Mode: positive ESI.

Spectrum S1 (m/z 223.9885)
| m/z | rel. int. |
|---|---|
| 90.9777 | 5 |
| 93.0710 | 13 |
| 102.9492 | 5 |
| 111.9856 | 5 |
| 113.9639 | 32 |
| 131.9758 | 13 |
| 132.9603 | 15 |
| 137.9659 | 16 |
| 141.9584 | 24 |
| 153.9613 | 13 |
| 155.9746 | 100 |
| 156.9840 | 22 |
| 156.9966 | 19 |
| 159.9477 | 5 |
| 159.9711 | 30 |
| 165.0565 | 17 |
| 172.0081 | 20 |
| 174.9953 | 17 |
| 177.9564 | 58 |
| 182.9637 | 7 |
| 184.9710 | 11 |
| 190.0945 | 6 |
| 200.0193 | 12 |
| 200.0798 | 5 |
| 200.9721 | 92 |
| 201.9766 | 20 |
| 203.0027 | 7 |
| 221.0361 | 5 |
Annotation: Reads as inorganic or metal-containing ion. Retention 62 s.

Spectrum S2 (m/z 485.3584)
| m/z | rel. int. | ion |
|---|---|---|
| 84.0821 | 8 |  |
| 184.1694 | 100 | C11H22NO+ |
| 185.1727 | 11 |  |
| 227.1417 | 2 |  |
| 285.1839 | 4 |  |
| 385.2748 | 3 |  |
| 485.3582 | 52 | C26H49N2O6+ (precursor) |
Annotation: C26H49N2O6+; most likely C26H48N2O6 as [M+H]+. No structure assigned. A better scan would help confirm this. Retention 49 s.
Ranked candidates for C26H48N2O6 [M+H]+: CC1(C)CC(OC(=O)CCC(=O)OC2CC(C)(C)N(CCO)C(C)(C)C2)CC(C)(C)N1CCO (18%); CC(O)N1C(C)(C)CC(OC(=O)CCC(=O)OC2CC(C)(C)N(C(C)O)C(C)(C)C2)CC1(C)C (4%); other (78%)

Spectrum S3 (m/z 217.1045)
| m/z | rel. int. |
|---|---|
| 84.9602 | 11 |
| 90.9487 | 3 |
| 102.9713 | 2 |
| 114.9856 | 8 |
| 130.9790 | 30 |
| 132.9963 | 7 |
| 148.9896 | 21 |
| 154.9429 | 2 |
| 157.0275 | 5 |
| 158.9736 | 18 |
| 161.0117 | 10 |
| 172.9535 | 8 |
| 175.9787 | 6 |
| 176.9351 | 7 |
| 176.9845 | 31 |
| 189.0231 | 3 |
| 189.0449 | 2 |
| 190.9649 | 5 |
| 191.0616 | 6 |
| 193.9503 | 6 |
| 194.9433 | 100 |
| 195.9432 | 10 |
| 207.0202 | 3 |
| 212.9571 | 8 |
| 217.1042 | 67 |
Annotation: Reads as inorganic or metal-containing ion. A better scan would help confirm this. Retention 45 s.

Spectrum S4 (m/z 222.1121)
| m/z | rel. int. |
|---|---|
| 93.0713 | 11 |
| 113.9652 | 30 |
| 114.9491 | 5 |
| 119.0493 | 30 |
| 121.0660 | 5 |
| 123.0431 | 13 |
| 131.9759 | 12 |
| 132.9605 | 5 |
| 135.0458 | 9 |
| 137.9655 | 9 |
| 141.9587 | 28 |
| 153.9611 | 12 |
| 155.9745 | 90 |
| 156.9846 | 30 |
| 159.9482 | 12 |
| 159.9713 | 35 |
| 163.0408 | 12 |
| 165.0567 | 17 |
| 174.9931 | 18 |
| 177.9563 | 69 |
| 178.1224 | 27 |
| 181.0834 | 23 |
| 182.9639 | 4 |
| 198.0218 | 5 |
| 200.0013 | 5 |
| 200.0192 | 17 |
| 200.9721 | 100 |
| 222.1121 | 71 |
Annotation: Ion formula C12H16NO3+; adduct and structure open. A better scan would help confirm this. Some main peaks are unassigned, so the spectrum may be mixed. Retention 56 s.

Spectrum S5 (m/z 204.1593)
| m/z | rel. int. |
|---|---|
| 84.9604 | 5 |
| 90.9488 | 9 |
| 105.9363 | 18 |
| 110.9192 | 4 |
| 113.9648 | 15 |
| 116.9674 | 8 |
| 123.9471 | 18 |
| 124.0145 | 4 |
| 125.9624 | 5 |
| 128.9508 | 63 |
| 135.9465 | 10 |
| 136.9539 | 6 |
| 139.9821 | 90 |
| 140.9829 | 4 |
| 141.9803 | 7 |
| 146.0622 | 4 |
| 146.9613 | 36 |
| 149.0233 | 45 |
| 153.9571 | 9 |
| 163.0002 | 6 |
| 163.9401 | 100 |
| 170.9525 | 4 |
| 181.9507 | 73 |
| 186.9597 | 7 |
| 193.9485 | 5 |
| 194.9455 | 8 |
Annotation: Ion formula probably C10H22NO3+. Some main peaks are unassigned, so the spectrum may be mixed. Retention 57 s.

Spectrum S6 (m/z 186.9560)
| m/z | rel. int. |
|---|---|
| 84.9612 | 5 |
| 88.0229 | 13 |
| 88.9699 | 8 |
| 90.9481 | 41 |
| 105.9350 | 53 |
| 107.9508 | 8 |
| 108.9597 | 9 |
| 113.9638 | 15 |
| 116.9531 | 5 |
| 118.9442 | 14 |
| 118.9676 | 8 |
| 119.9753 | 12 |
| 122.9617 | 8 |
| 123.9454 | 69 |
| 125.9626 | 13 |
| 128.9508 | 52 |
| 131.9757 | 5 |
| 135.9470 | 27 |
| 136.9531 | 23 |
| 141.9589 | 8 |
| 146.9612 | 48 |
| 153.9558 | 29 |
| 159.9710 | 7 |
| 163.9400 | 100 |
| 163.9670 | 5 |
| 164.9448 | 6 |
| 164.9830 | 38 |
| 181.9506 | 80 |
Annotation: Reads as inorganic or metal-containing ion. Retention 56 s.

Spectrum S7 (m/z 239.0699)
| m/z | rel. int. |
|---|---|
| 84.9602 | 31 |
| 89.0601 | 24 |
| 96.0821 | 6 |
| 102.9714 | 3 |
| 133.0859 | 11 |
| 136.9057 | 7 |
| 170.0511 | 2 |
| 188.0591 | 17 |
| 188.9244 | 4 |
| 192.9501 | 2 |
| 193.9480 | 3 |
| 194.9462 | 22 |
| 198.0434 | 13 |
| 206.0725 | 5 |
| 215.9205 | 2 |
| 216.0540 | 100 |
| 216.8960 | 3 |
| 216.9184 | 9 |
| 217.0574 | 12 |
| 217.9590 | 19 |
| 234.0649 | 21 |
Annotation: Reads as calcium adduct ion (CaC9H15N2O3+). Retention 63 s.

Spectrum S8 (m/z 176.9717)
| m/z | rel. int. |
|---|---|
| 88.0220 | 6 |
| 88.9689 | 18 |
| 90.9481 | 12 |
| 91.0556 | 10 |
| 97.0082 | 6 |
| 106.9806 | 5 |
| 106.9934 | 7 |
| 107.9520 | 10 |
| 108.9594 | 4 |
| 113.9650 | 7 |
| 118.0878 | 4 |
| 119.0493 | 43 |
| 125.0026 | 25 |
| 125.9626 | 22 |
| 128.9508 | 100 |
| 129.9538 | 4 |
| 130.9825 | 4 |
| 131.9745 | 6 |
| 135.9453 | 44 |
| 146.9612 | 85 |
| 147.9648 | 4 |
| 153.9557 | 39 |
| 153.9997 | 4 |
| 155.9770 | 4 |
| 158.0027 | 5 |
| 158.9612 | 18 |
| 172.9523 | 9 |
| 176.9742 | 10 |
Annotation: Reads as inorganic or metal-containing ion. Retention 51 s.

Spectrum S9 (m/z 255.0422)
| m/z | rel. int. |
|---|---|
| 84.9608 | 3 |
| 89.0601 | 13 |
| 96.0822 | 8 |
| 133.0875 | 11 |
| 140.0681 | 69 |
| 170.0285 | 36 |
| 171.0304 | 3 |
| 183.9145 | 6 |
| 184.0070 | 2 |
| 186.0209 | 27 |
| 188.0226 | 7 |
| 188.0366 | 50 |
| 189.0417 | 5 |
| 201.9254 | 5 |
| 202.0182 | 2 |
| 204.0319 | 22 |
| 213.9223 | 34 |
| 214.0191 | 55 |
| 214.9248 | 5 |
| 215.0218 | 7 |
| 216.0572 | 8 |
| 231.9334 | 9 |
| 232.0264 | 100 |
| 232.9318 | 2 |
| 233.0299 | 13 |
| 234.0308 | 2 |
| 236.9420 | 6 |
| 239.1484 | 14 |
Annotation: Reads as iron adduct ion (FeC10H14N3Na+). Retention 61 s.

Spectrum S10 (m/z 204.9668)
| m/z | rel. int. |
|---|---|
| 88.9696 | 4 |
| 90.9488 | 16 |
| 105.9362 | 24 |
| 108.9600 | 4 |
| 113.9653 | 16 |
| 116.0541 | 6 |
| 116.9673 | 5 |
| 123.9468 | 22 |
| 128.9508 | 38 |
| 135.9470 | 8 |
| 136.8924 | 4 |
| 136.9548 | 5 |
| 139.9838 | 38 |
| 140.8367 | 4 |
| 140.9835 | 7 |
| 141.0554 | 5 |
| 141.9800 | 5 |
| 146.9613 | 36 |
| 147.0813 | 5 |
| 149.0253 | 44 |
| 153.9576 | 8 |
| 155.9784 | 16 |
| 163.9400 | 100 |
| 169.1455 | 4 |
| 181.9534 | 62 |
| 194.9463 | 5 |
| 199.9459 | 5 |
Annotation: Reads as inorganic or metal-containing ion. Retention 44 s.

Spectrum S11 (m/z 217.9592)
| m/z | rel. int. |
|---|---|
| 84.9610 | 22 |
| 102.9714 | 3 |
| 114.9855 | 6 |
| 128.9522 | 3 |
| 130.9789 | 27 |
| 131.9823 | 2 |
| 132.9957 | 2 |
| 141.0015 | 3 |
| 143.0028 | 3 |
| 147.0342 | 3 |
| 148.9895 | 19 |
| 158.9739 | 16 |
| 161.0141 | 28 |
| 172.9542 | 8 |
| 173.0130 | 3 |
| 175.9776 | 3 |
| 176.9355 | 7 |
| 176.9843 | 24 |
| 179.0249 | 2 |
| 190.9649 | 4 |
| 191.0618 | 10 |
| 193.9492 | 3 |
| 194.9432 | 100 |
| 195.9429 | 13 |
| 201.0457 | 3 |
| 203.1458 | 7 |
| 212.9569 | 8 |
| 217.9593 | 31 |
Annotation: Reads as inorganic or metal-containing ion. Retention 47 s.

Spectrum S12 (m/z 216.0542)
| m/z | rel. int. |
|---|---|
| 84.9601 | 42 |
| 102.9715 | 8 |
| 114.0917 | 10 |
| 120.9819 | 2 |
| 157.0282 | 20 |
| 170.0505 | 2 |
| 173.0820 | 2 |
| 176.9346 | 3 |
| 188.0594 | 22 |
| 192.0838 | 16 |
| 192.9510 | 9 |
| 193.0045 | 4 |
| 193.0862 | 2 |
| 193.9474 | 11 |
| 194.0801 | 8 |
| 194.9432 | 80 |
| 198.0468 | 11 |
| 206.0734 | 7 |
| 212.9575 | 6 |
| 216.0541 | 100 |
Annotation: Neutral losses: CO to 188.0594. Retention 61 s.

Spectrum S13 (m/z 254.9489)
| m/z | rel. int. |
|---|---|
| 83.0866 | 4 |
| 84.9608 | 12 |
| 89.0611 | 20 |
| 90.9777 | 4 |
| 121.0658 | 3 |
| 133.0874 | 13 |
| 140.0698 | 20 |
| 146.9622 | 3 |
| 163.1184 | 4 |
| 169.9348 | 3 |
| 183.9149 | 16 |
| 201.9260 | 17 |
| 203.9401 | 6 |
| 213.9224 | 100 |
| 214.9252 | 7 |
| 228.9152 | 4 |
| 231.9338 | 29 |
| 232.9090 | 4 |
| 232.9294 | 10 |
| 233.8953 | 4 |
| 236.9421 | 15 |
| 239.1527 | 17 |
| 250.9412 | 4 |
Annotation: Reads as inorganic or metal-containing ion. Retention 51 s.

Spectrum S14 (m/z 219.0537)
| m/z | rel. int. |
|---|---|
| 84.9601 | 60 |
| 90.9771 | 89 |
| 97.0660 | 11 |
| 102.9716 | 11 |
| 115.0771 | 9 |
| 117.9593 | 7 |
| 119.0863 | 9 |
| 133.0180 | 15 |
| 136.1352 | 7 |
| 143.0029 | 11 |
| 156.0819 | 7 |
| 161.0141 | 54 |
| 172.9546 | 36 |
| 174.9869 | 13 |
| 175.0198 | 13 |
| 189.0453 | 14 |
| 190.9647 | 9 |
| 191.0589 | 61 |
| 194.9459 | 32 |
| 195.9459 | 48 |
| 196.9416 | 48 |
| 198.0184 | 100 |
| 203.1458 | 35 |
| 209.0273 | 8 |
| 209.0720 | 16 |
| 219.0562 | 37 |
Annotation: Reads as iron adduct ion (FeC5H15N4O2+). A better scan would help confirm this. Retention 44 s.

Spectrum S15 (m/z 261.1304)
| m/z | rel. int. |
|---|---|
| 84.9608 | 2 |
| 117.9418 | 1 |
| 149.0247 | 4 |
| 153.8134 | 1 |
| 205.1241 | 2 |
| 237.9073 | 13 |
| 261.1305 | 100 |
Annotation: Ion formula C10H22NaO6+; adduct and structure open. Another ion of the same compound would help confirm this. Retention 57 s.

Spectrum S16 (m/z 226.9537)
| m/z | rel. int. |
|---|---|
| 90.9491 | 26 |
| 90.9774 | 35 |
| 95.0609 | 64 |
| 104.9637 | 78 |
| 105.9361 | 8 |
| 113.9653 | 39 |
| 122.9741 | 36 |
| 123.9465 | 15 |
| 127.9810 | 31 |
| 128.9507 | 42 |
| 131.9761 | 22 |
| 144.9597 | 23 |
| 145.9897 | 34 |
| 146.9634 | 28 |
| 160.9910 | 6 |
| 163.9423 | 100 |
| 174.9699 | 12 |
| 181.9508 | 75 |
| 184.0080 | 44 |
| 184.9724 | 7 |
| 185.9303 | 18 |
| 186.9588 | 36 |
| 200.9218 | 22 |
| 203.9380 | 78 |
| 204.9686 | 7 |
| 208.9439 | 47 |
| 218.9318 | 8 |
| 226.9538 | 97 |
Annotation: Reads as inorganic or metal-containing ion. Retention 43 s.

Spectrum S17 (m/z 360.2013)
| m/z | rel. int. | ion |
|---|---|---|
| 81.0714 | 2 |  |
| 84.0818 | 4 | C5H10N+ |
| 98.9907 | 3 |  |
| 102.0918 | 47 | C5H12NO+ |
| 123.1185 | 12 |  |
| 169.0037 | 2 |  |
| 203.0581 | 16 |  |
| 204.9904 | 2 |  |
| 220.0851 | 16 |  |
| 221.0861 | 3 |  |
| 260.1123 | 68 | C11H18NO6+ |
| 261.1193 | 10 |  |
| 296.1719 | 2 |  |
| 360.2011 | 100 | C17H30NO7+ (precursor) |
Annotation: Ion formula probably C17H30NO7+. A better scan would help confirm this. Retention 54 s.

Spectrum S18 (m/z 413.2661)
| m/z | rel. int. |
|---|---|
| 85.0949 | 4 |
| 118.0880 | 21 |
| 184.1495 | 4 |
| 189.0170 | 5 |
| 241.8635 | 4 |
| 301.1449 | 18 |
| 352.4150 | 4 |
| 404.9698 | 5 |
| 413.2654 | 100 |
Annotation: Ion formula probably C24H38NaO4+. Retention 46 s.

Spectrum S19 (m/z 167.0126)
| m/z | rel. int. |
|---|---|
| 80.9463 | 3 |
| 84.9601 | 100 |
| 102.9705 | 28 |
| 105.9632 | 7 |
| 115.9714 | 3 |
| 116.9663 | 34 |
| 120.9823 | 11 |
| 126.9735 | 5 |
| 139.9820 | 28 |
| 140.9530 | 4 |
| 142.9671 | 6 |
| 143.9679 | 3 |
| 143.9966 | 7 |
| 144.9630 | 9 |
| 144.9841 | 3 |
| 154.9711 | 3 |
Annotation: Reads as inorganic or metal-containing ion. Retention 59 s.

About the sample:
Listed for the study as a whole: Homo sapiens, environmental samples
Instrument: Orbitrap (Q-Exactive)
Preparation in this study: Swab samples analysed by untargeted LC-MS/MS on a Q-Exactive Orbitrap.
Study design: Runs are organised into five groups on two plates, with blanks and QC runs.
Material: swab
